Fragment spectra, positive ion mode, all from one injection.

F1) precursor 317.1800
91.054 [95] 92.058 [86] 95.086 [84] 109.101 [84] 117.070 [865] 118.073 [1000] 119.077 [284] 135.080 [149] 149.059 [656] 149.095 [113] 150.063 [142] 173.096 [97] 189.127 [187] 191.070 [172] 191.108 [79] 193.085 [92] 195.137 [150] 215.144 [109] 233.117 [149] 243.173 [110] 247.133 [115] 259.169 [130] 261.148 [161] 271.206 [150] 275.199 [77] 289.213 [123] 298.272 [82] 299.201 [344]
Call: Low-mass fragments fit 117.070 C9H9+, 109.101 C8H13+, 95.086 C7H11+, 91.054 C7H7+. tR 18.5 min.

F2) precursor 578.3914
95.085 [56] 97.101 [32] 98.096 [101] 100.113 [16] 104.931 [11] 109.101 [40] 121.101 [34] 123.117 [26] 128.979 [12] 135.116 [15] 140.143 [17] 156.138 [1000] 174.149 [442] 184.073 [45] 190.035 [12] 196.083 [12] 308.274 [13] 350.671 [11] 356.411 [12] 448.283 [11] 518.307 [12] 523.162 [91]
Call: Low-mass fragments fit 98.096 C6H12N+, 95.085 C7H11+. Formula candidates: C29H56NO10+, score 0.17. tR 17.0 min.

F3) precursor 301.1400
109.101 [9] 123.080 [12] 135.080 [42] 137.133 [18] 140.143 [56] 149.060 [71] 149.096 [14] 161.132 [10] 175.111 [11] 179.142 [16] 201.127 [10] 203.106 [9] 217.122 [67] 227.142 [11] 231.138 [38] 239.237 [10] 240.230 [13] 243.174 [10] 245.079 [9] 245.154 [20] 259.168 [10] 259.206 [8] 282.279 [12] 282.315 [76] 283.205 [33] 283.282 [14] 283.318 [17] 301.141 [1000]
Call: Neutral losses: C4H8 to 245.079. Low-mass fragments fit 161.132 C12H17+, 140.143 C9H18N+, 137.133 C10H17+, 109.101 C8H13+. tR 17.8 min.

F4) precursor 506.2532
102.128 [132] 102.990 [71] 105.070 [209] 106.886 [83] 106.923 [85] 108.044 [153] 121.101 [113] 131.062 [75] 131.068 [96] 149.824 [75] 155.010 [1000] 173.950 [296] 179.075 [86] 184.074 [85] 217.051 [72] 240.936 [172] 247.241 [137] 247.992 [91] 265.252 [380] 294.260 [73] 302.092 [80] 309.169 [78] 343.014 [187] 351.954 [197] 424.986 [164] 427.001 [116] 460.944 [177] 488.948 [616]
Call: Low-mass fragments fit 121.101 C9H13+, 105.070 C8H9+, 102.128 C6H16N+. tR 17.8 min.

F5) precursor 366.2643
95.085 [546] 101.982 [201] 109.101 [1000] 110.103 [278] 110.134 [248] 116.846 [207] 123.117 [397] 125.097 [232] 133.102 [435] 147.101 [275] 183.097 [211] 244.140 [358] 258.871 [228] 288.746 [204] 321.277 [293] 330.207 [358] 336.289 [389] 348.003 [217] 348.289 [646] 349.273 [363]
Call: Best ion formula, uncertain: C21H36NO4+. tR 17.5 min.

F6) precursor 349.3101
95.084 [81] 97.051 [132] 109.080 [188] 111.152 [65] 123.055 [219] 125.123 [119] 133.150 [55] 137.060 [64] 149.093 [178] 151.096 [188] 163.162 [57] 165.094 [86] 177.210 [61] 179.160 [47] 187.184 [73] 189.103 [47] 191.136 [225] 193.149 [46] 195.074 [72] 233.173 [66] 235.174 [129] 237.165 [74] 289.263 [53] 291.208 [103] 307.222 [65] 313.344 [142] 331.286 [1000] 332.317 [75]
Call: Ion formula C23H41O2+; adduct and structure open. This scan alone may not settle the call. Much of the strong signal is not assigned to this ion. tR 18.5 min.

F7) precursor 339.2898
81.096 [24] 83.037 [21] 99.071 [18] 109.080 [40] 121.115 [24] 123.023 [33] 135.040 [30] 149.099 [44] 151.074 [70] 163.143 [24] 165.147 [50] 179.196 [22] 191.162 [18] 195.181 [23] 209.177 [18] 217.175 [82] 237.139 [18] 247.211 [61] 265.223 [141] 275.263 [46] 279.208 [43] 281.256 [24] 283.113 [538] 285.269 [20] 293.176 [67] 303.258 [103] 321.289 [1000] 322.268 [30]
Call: Ion formula C21H39O3+; adduct and structure open. This scan alone may not settle the call. Much of the strong signal is not assigned to this ion. tR 17.5 min.

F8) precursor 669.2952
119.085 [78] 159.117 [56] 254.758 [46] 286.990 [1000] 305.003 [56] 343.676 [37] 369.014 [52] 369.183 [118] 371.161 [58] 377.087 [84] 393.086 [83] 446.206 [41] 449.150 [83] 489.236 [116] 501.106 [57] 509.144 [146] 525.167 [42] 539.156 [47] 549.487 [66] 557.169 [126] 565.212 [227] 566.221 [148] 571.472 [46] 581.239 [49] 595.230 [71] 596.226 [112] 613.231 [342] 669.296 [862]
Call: Neutral losses: C4H8 to 613.231, C6H12O6 to 489.236. Low-mass fragments fit 159.117 C12H15+, 119.085 C9H11+. tR 17.9 min.

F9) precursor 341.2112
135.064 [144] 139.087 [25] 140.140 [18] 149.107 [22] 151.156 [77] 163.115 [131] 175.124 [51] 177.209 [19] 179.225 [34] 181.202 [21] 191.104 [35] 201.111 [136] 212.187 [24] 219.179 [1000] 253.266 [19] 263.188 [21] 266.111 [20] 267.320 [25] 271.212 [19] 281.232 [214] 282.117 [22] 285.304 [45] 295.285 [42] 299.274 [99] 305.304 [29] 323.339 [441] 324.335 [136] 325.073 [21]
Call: Best ion formula, uncertain: C22H29O3+. Much of the strong signal is not assigned to this ion. tR 18.6 min.

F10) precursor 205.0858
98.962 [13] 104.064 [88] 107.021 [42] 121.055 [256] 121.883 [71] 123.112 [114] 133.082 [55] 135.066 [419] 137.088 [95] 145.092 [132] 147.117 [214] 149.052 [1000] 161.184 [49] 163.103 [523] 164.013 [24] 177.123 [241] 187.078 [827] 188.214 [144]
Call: Ion formula C12H13O3+; adduct and structure open. This scan alone may not settle the call. Much of the strong signal is not assigned to this ion. tR 18.5 min.

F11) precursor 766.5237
121.065 [133](C8H9O+) 133.086 [1000](C6H13O3+) 138.164 [46] 147.080 [111](C10H11O+) 149.097 [72](C10H13O+) 151.099 [57] 162.954 [58] 163.112 [79](C11H15O+) 164.964 [57] 165.090 [138](C10H13O2+) 168.138 [73](C10H18NO+) 177.111 [168](C8H17O4+) 178.889 [60] 247.205 [514](C17H27O+) 291.231 [660](C19H31O2+) 331.804 [62] 384.353 [59] 418.053 [63] 517.671 [61] 549.071 [56] 590.247 [69] 613.225 [69] 766.530 [112](precursor)
Call: [M+NH4]+ of C39H72O13; a weak lead is CCCCCCCCCc1ccc(OCCOCCOCCOCCOCCOCCOCCOCCOCCOCCOCCOCCO)cc1 or something close to it. Likely class: Phenol ethers. tR 17.1 min.
Structure candidates for C39H72O13 [M+NH4]+, most likely first: CCCCCCCCCc1ccc(OCCOCCOCCOCCOCCOCCOCCOCCOCCOCCOCCOCCO)cc1, p=0.19; CCC(C)CCC(CC)c1ccc(OCCOCCOCCOCCOCCOCCOCCOCCOCCOCCOCCOCCO)cc1, p=0.04; CCCCCCC(C)(C)c1ccc(OCCOCCOCCOCCOCCOCCOCCOCCOCCOCCOCCOCCO)cc1, p=0.03; not listed, p=0.74

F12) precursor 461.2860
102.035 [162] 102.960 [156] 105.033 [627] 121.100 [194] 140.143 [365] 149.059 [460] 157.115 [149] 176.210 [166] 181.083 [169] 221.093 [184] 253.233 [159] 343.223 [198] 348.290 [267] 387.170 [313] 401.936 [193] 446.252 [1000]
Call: Low-mass fragments fit 140.143 C9H18N+, 102.035 C7H4N+. tR 17.7 min.

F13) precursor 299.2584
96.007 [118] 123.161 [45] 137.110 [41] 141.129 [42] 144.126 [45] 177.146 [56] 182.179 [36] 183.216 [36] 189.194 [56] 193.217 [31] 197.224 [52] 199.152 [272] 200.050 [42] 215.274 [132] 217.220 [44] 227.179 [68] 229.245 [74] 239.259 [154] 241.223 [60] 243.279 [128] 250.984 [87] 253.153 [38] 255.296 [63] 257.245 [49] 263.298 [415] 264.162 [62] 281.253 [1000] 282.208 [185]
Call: Best ion formula, uncertain: C18H35O3+. Much of the strong signal is not assigned to this ion. tR 18.3 min.

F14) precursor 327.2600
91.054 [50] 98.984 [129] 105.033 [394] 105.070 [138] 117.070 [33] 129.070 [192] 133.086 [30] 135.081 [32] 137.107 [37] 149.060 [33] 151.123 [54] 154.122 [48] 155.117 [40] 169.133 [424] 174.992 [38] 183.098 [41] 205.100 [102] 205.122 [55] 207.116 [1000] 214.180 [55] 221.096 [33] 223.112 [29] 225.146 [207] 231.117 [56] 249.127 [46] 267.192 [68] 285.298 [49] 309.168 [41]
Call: Low-mass fragments fit 151.123 C9H15N2+, 105.070 C8H9+, 91.054 C7H7+. tR 18.0 min.

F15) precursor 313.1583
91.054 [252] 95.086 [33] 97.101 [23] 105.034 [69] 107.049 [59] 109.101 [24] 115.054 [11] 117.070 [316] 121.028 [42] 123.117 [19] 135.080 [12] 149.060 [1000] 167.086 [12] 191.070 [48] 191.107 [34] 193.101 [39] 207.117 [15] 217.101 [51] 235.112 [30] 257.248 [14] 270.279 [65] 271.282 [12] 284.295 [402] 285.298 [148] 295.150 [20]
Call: Low-mass fragments fit 117.070 C9H9+, 91.054 C7H7+. Possible markers: 91.054 (benzyl or tropylium). tR 17.3 min.

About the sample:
Source: Homo sapiens
MS platform: LTQ Orbitrap Velos
Preparation in this study: MPLEx chloroform/methanol extraction; lipid (organic) phase analysed by LC-MS/MS on LTQ Orbitrap Velos, positive mode, HSS T3 column.
Method: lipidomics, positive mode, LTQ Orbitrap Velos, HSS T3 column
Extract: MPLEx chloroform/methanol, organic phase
Time: 36 h
Treatment: mock infection
Material: primary human airway epithelial cells
Dataset: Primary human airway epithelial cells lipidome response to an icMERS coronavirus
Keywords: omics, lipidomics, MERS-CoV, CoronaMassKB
